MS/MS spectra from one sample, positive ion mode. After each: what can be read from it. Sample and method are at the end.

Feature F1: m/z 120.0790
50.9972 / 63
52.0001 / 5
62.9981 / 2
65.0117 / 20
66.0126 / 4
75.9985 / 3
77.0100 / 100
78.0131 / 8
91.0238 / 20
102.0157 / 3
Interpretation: Best ion formula, uncertain: C8H10N+. A better scan would help confirm this. Much of the strong signal is not assigned to this ion. RT = 64 s

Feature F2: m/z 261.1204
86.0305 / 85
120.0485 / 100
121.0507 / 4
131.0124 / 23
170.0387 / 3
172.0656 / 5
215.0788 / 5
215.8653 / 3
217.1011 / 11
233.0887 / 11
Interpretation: Best ion formula, uncertain: C14H17N2O3+. A better scan would help confirm this. RT = 66 s

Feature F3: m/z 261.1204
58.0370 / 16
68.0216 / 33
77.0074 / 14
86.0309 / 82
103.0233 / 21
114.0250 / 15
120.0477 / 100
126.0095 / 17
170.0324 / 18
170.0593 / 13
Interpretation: Composition C14H17N2O3+; not identified further. A better scan would help confirm this. Much of the strong signal is not assigned to this ion. RT = 66 s

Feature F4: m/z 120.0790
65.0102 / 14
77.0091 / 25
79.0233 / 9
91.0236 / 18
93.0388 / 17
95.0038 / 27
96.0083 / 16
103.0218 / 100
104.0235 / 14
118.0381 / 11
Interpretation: Best ion formula, uncertain: C8H10N+. A better scan would help confirm this. RT = 66 s

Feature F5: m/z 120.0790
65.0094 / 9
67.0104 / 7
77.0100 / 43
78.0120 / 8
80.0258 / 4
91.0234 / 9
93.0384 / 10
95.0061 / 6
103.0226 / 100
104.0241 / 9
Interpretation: Best ion formula, uncertain: C8H10N+. A better scan would help confirm this. Much of the strong signal is not assigned to this ion. RT = 66 s

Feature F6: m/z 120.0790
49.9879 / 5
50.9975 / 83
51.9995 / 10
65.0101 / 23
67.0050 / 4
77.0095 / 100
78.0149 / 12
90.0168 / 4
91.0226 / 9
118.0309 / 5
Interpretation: Best ion formula, uncertain: C8H10N+. A better scan would help confirm this. Much of the strong signal is not assigned to this ion. RT = 66 s

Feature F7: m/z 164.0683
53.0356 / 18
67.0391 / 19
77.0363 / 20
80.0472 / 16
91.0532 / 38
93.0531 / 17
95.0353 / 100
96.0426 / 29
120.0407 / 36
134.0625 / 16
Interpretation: Composition C9H10NO2+; not identified further. A better scan would help confirm this. RT = 67 s.
Candidates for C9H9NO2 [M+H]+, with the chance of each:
  1,6,7,8-tetrahydroquinoline-2,5-dione, O=C1CCCc2[nH]c(=O)ccc21 13%
  something else 87%
Assigned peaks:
  m/z 91.0532 C7H7+ (loss of C2H3NO2)
  m/z 96.0426 C5H6NO+ (loss of C4H4O)

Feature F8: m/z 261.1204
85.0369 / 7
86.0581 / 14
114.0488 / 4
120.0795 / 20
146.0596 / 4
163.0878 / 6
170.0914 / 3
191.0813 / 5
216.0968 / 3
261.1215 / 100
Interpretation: C14H17N2O3+; most likely C14H16N2O3 as [M+H]+. No structure assigned. A better scan would help confirm this. RT = 68 s.
Assigned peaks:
  m/z 86.0581 C4H8NO+
  m/z 120.0795 C8H10N+
  m/z 146.0596 C9H8NO+
  m/z 191.0813 C10H11N2O2+ (loss of C4H6O)
  m/z 261.1215 C14H17N2O3+ (precursor)

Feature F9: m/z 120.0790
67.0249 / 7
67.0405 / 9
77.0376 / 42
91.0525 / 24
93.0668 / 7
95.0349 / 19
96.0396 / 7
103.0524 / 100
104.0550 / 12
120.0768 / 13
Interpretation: Composition C8H10N+; not identified further. A better scan would help confirm this. RT = 68 s.
Assigned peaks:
  m/z 77.0376 C6H5+ (loss of C2H5N)
  m/z 91.0525 C7H7+ (loss of CH3N)
  m/z 103.0524 C8H7+ (loss of NH3)

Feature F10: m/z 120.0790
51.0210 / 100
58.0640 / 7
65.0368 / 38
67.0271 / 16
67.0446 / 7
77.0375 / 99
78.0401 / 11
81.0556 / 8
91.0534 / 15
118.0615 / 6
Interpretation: Composition C8H10N+; not identified further. Class: Benzene and substituted derivatives. A better scan would help confirm this. RT = 68 s.
Assigned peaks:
  m/z 65.0368 C5H5+ (loss of C3H5N)
  m/z 77.0375 C6H5+ (loss of C2H5N)
  m/z 91.0534 C7H7+ (loss of CH3N)

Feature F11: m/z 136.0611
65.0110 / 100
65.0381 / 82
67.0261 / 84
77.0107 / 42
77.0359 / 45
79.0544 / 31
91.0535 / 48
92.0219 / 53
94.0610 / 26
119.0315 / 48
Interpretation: Composition C5H6N5+; not identified further. Much of the strong signal is not assigned to this ion. RT = 69 s

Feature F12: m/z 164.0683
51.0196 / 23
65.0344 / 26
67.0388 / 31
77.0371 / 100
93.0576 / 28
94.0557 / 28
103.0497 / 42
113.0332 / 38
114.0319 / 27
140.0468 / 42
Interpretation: Best ion formula, uncertain: C9H10NO2+. A better scan would help confirm this. Much of the strong signal is not assigned to this ion. RT = 69 s

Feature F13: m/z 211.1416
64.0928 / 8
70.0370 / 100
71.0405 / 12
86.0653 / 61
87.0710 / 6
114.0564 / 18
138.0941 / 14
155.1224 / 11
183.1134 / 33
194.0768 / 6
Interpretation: Best ion formula, uncertain: C11H19N2O2+. RT = 72 s

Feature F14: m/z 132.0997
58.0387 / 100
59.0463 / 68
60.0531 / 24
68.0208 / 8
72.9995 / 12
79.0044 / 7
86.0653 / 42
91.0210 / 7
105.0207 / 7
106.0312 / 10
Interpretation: Composition C6H14NO2+; not identified further. Much of the strong signal is not assigned to this ion. RT = 72 s

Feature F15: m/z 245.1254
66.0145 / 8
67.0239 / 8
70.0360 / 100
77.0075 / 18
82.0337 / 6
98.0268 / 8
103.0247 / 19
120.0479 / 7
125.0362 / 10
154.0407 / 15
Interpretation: Composition C14H17N2O2+; not identified further. A better scan would help confirm this. Much of the strong signal is not assigned to this ion. RT = 74 s

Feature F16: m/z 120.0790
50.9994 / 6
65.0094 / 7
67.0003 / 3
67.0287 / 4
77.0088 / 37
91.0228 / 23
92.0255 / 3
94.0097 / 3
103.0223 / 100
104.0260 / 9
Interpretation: Best ion formula, uncertain: C8H10N+. A better scan would help confirm this. Much of the strong signal is not assigned to this ion. RT = 75 s

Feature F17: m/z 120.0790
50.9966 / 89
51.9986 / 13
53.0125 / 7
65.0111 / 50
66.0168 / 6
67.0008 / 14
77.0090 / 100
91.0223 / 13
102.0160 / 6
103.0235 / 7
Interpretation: Best ion formula, uncertain: C8H10N+. A better scan would help confirm this. Much of the strong signal is not assigned to this ion. RT = 75 s

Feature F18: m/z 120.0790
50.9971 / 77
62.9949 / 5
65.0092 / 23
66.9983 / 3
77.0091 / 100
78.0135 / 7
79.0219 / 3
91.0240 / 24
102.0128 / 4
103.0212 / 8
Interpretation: Best ion formula, uncertain: C8H10N+. A better scan would help confirm this. Much of the strong signal is not assigned to this ion. RT = 77 s

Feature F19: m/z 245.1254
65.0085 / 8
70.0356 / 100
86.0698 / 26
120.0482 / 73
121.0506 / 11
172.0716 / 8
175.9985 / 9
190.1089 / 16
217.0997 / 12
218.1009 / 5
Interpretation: Best ion formula, uncertain: C14H17N2O2+. A better scan would help confirm this. RT = 78 s

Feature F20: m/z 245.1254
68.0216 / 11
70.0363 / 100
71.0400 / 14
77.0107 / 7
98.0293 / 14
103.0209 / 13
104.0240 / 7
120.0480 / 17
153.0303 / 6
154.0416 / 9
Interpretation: Best ion formula, uncertain: C14H17N2O2+. A better scan would help confirm this. Much of the strong signal is not assigned to this ion. RT = 78 s

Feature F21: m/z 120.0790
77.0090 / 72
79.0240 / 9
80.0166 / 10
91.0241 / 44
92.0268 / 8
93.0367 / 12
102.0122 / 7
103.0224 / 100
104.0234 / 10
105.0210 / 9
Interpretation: Best ion formula, uncertain: C8H10N+. A better scan would help confirm this. Much of the strong signal is not assigned to this ion. RT = 78 s

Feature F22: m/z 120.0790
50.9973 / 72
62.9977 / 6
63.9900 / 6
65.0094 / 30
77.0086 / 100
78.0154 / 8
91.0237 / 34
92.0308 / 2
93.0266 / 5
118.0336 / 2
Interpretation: Best ion formula, uncertain: C8H10N+. A better scan would help confirm this. Much of the strong signal is not assigned to this ion. RT = 78 s

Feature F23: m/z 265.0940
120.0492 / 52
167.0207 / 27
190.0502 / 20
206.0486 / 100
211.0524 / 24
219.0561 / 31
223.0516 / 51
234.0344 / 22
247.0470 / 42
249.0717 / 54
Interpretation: Best ion formula, uncertain: C16H13N2O2+. A better scan would help confirm this. RT = 78 s

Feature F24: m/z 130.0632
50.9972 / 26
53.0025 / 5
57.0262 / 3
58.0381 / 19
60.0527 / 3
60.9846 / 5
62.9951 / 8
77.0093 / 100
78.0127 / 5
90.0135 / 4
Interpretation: Best ion formula, uncertain: C9H8N+. A better scan would help confirm this. Much of the strong signal is not assigned to this ion. RT = 79 s

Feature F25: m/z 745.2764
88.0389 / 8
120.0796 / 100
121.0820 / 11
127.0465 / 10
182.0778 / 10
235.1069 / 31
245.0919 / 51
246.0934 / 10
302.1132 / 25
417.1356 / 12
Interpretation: By mass alone: 88.0389 C3H6NO2+. RT = 81 s

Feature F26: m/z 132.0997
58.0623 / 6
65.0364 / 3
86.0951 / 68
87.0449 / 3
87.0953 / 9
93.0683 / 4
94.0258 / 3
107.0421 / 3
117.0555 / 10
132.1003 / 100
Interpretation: Neutral losses: CH2O2 to 86.0951. By mass alone: 86.0951 C5H12N+. Often a marker: 86.0951 (leucine or isoleucine immonium); isomers are possible. RT = 81 s

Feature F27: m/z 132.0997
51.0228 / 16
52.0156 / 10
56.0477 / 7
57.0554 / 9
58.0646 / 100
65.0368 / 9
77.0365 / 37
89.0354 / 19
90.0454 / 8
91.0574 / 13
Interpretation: By mass alone: 58.0646 C3H8N+, 56.0477 C3H6N+. RT = 81 s

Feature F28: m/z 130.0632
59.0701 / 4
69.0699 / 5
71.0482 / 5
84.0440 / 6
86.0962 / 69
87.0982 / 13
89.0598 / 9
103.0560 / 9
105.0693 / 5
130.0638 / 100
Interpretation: Composition C9H8N+; not identified further. A better scan would help confirm this. RT = 81 s

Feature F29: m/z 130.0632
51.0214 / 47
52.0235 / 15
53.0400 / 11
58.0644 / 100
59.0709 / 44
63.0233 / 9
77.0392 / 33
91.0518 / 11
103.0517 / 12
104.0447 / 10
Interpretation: Best ion formula, uncertain: C9H8N+. A better scan would help confirm this. RT = 81 s

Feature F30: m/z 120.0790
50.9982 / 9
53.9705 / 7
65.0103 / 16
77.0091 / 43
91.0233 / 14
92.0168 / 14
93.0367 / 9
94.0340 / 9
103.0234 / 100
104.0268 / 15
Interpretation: Best ion formula, uncertain: C8H10N+. A better scan would help confirm this. Much of the strong signal is not assigned to this ion. RT = 82 s

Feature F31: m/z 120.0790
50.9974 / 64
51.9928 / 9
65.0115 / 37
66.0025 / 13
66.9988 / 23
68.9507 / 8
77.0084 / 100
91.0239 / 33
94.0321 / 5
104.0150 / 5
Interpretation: Best ion formula, uncertain: C8H10N+. A better scan would help confirm this. Much of the strong signal is not assigned to this ion. RT = 82 s

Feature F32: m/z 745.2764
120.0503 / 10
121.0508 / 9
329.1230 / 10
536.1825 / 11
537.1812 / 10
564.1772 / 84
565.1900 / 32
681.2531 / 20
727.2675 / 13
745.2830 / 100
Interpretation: Neutral losses: H2O to 727.2675. Tentative formulas, best first: C36H45N2O15+ (95% of fragment height). RT = 82 s

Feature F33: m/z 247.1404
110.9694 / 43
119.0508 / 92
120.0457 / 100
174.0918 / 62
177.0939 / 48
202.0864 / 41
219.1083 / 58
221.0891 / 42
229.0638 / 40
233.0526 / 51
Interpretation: Best ion formula, uncertain: C14H19N2O2+. A better scan would help confirm this. Much of the strong signal is not assigned to this ion. RT = 82 s

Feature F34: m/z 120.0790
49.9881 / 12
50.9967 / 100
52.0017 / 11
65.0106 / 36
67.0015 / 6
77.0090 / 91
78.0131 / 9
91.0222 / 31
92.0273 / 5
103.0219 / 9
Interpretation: Best ion formula, uncertain: C8H10N+. A better scan would help confirm this. Much of the strong signal is not assigned to this ion. RT = 84 s

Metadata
Organism or sample type: Antarctic bacteria
Acquired on: Agilent QTOF
Study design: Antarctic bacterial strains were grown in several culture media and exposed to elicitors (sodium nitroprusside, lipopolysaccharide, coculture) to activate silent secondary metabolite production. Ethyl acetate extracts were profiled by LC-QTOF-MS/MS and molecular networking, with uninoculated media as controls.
This injection: treatment: sodium nitroprusside (SNP); medium: YEME
Title: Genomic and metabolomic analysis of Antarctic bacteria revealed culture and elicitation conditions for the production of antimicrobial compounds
